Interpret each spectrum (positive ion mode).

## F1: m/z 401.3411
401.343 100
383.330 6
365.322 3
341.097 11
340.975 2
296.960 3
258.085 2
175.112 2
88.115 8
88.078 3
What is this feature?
Ion formula probably C27H45O2+. Retention time: 225 s.

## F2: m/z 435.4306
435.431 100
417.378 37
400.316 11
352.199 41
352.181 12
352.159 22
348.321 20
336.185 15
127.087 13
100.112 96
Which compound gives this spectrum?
Ion formula probably C28H55N2O+. A better scan would help confirm this. Retention time: 227 s.

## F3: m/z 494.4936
494.493 6 precursor
477.303 5
476.352 40
451.332 5
420.323 17
365.185 6
340.356 41 C22H46NO+ (loss of C10H18O)
322.347 100 C22H44N+ (loss of C10H20O2)
155.010 4
100.112 14 C6H14N+
What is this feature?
Ion formula probably C32H64NO2+. (p = 0.77). Retention time: 228 s.

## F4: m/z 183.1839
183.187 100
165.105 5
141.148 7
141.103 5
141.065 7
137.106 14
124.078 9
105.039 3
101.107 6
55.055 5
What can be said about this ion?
Small ions: 101.107 C5H13N2+. No formula scored well. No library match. Retention time: 229 s.

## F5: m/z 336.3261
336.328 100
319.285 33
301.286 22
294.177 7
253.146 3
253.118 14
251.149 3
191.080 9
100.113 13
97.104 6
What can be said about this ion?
Ion formula probably C22H42NO+. A better scan would help confirm this. Retention time: 229 s.

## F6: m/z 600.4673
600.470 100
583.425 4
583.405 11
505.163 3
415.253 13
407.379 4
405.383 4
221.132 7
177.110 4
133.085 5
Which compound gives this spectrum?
Tentatively Polidocanol, CCCCCCCCCCCCOCCOCCOCCOCCOCCOCCOCCOCCOCCO or a related isomer (C30H62O10, [M+NH4]+). Retention time: 230 s.

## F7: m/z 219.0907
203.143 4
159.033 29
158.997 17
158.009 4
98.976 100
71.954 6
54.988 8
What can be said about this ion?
Likely metal adduct ion. (p = 0.71). Retention time: 231 s.

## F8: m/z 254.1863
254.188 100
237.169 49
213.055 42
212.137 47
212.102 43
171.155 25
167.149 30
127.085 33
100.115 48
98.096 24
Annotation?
Ion formula probably C13H24N3O2+. A better scan would help confirm this. Retention time: 232 s.

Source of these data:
Source: Homo sapiens
This injection: method: reversed-phase LC-MS, positive mode, QTOF; clinical group: scleroderma, low risk of PAH; treatment: peak exercise; material: plasma
Project: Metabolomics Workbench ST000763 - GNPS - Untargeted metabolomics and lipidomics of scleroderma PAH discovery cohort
